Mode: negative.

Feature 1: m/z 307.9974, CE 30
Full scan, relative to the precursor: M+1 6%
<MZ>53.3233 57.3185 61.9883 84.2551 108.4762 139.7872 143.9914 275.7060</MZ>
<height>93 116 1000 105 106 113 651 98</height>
Likely salt cluster ion: C6H9NO9Na3-. A better scan would help confirm this. Confidence 0.94. RT = 25.7 min

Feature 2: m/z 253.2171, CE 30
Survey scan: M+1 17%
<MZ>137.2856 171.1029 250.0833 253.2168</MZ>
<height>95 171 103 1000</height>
Composition C16H29O2-; not identified further. A better scan would help confirm this. RT = 25.7 min

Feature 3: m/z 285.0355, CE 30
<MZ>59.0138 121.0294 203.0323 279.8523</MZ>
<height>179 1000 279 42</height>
Candidate ion formulas, none certain: C10H9N2O8- (61% of fragment height). The spectrum may be mixed. RT = 25.7 min

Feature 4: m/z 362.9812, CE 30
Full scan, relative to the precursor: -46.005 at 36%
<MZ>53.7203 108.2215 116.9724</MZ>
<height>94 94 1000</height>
Likely salt cluster ion: C8H12O8ClNa4-. A better scan would help confirm this. Confidence 0.90. RT = 25.7 min

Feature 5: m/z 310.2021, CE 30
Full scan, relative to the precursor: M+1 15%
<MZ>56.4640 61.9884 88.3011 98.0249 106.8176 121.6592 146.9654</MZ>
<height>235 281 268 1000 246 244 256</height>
Composition C17H28NO4-; not identified further. A better scan would help confirm this. Confidence 0.92. RT = 25.7 min

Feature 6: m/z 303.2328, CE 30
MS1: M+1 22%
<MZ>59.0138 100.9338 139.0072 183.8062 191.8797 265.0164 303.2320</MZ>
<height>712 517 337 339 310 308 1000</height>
Tentative composition C20H31O2-. Much of the strong signal is not assigned to this ion. RT = 25.7 min

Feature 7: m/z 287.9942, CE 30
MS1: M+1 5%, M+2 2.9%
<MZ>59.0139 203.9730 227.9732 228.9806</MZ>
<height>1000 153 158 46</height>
Candidate ion formulas, none certain: C8H8N3O5P2- (100% of fragment height). The first would be C8H9N3O5P2 as [M-H]-. Precursor loses C2H4O2 to 227.9732. RT = 25.7 min

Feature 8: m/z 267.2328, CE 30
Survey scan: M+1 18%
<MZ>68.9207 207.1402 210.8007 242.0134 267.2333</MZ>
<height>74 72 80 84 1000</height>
Tentative composition C17H31O2-. A better scan would help confirm this. RT = 25.7 min

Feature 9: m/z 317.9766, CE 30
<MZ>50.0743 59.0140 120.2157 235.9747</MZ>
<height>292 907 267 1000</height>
Likely salt cluster ion: C6H11NO8PNaK-. A better scan would help confirm this. Confidence 0.93. RT = 25.7 min

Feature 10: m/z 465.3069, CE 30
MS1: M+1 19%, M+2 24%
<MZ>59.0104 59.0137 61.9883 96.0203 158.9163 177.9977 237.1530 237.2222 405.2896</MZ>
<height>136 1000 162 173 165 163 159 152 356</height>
Unknown. RT = 25.7 min

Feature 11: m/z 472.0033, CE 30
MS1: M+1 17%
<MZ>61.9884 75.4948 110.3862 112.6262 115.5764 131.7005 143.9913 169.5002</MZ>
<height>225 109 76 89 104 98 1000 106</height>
Likely salt cluster ion: C10H15NO13Na5-. Confidence 0.69. RT = 25.7 min

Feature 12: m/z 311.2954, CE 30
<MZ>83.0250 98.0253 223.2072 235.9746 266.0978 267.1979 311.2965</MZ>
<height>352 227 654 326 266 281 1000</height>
Ion C20H39O2-, likely [M-H]- of C20H40O2; structure open. The spectrum may be mixed. RT = 25.7 min

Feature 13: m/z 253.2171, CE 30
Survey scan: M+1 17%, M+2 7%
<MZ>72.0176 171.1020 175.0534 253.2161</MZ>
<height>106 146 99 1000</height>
Tentative composition C16H29O2-. RT = 25.7 min

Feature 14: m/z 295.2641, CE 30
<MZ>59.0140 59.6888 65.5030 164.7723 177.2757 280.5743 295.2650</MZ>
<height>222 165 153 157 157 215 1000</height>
Tentative composition C19H35O2-. A better scan would help confirm this. The spectrum may be mixed. RT = 25.8 min

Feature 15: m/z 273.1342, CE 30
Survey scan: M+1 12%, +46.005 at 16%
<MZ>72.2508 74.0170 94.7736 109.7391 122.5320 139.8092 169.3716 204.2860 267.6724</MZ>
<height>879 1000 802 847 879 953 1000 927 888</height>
Tentative composition C13H21O6-. A better scan would help confirm this. Much of the strong signal is not assigned to this ion. RT = 25.8 min

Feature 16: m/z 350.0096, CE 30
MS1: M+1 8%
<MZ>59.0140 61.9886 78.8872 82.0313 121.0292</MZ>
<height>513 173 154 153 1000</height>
No confident match or formula. RT = 25.8 min

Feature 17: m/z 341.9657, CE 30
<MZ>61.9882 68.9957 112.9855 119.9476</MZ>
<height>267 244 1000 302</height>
Reads as inorganic or metal-containing ion. A better scan would help confirm this. Confidence 0.78. The spectrum may be mixed. RT = 25.8 min

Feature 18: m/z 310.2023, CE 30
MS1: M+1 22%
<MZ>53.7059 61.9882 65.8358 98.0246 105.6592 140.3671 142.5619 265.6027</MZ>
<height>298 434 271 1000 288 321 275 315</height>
Tentative composition C17H28NO4-. A better scan would help confirm this. Much of the strong signal is not assigned to this ion. RT = 25.8 min

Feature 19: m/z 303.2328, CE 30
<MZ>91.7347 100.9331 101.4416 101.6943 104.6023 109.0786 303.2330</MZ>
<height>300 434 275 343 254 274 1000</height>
Tentative composition C20H31O2-. A better scan would help confirm this. Much of the strong signal is not assigned to this ion. The spectrum may be mixed. RT = 25.8 min

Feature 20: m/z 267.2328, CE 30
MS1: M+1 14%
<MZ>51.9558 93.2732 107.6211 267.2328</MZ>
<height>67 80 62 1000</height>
Tentative composition C17H31O2-. A better scan would help confirm this. RT = 25.8 min

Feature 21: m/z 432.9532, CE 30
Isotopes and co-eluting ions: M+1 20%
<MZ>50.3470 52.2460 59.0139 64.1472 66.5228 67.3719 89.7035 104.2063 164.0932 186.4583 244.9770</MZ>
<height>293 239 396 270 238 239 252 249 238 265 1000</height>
Reads as inorganic or metal-containing ion. A better scan would help confirm this. Confidence 0.78. RT = 25.8 min

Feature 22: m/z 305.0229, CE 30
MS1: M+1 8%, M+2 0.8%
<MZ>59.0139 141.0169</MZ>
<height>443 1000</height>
Likely salt cluster ion: C8H12O8Na3-. A better scan would help confirm this. Confidence 0.95. RT = 25.8 min

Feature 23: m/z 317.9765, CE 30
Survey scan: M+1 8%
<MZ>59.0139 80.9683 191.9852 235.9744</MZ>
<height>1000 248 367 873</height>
Likely salt cluster ion: C6H11NO8PNaK-. A better scan would help confirm this. Confidence 0.93. RT = 25.8 min

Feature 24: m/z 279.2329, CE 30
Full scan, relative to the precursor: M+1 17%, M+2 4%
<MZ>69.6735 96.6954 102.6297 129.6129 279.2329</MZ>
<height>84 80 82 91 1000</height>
Composition C18H31O2-; not identified further. A better scan would help confirm this. RT = 25.8 min

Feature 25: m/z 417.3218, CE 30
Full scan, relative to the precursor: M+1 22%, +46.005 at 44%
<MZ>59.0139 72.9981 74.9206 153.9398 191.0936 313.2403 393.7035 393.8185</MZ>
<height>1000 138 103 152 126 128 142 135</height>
Tentative composition C23H45O6-. Confidence 0.70. RT = 25.8 min

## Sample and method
Source: Caenorhabditis elegans
Acquired on: Thermo Orbitrap ID-X Tribrid
Medium: NGM plates with OP50, 51 mM NaCl
Time: day 1 adult
Method: negative mode lipidomics, C18
Material: whole worms (day 1 adults)
Genotype: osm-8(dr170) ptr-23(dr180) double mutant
This injection: sample source: C.Elegans tissue
Data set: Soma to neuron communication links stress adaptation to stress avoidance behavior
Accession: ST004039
